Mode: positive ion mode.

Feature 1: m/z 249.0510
[201.059, 17]
[214.096, 8]
[215.065, 14]
[216.071, 100] "C12H12N2S+•"
[219.024, 12]
[237.026, 8]
Identity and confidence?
Tentative composition C12H13N2S2+. Retention 3.8 min.
Possible structures for C12H12N2S2 [M+H]+ (probability): SCc1ccc(-c2ccc(CS)cn2)nc1: 0.43; not listed: 0.57

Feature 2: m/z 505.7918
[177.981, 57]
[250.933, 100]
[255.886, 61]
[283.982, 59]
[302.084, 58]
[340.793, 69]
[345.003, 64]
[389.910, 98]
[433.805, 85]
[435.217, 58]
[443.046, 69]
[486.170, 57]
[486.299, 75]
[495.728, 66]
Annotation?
Reads as inorganic or metal-containing ion. Retention 3.9 min.

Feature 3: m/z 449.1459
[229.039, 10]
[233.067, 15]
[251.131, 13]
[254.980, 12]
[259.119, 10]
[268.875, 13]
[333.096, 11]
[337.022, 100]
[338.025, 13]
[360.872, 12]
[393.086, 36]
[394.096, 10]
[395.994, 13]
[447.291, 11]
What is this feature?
Formula candidates: C21H26N2O7P+, score 0.26. Retention 5.1 min.

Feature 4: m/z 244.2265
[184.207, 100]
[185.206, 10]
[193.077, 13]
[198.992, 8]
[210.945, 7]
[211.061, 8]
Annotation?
Tentative composition C14H30NO2+. Retention 5.2 min.

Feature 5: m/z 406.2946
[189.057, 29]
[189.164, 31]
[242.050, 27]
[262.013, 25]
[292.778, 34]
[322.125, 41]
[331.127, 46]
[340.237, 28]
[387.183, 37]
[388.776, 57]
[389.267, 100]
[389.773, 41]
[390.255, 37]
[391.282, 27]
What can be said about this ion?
Tentative composition C24H40NO4+. Some main peaks are unassigned, so the spectrum may be mixed. Retention 5.8 min.

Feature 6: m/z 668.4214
[227.169, 14]
[236.162, 14]
[241.076, 16] "C17H9N2+"
[257.111, 15]
[259.114, 16] "C7H19N2O8+"
[264.197, 100]
[328.938, 17]
[333.217, 81] "C19H29N2O3+"
[384.234, 15] "C15H34N3O8+"
[402.231, 41]
[425.167, 13] "C18H25N4O8+"
[453.292, 15] "C19H41N4O8+"
[509.142, 13]
[590.805, 21]
Identity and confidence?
C33H58N5O9+; most likely C33H57N5O9 as [M+H]+. No structure assigned. Class: Peptidomimetics. A better scan would help confirm this. Retention 6.0 min.
Possible structures for C33H57N5O9 [M+H]+ (probability): Stephensiolide F, CCCCCCC=CCCCC(=O)NC1C(=O)NC(CO)C(=O)NC(CO)C(=O)NC(C(C)C)C(=O)NC(C(C)CC)C(=O)OC1C: 0.24; not listed: 0.76

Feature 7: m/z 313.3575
[197.132, 8]
[198.040, 9]
[221.141, 13]
[227.020, 12]
[239.148, 7]
[261.077, 7]
[269.183, 13]
[279.089, 9]
[280.086, 9]
[283.277, 7]
[285.009, 8]
[296.106, 10]
[296.332, 100] "C20H42N+ loss of NH3"
[297.338, 35]
Which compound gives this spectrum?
Tentative composition C20H45N2+. Retention 6.2 min.

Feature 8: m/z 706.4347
[220.175, 3]
[266.212, 2] "C16H28NO2+"
[314.205, 1]
[479.250, 1] "C23H35N4O7+"
[480.267, 3]
[481.267, 1]
[547.348, 3]
[575.337, 1]
[593.351, 24]
[594.358, 6] "C30H53NNaO9+"
[688.416, 3]
[692.395, 1]
[704.409, 1]
[706.434, 100] "C34H61N5NaO9+ (precursor)"
Annotation?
Tentative composition C34H61N5NaO9+. Retention 6.5 min.

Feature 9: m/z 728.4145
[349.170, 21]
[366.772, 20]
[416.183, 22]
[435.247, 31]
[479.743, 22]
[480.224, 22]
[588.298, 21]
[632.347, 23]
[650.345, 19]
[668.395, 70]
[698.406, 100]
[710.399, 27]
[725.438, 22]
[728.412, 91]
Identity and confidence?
Losses from the precursor: CH2O to 698.406, C2H4O2 to 668.395. Retention 6.5 min.

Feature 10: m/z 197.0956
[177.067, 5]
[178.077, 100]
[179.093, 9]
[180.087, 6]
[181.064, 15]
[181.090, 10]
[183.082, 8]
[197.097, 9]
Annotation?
Formula candidates: C14H13O+, score 0.95. Top candidate: [M+H]+ of C14H12O. Retention 7.1 min.

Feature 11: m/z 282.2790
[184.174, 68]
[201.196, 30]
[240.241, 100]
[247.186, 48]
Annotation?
Tentative composition C18H36NO+. Some main peaks are unassigned, so the spectrum may be mixed. Retention 8.8 min.

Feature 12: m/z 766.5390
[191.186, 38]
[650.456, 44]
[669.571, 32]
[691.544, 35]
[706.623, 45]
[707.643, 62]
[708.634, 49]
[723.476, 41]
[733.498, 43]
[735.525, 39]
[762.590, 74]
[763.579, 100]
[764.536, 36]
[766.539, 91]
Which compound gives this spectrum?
No confident match or formula. Retention 11.7 min.

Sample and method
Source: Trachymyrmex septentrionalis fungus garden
Mass spectrometer: maXis
Material: fungus garden
Extract: dichloromethane/methanol
Method: C18 reversed phase, ESI, maXis Q-TOF
Dataset: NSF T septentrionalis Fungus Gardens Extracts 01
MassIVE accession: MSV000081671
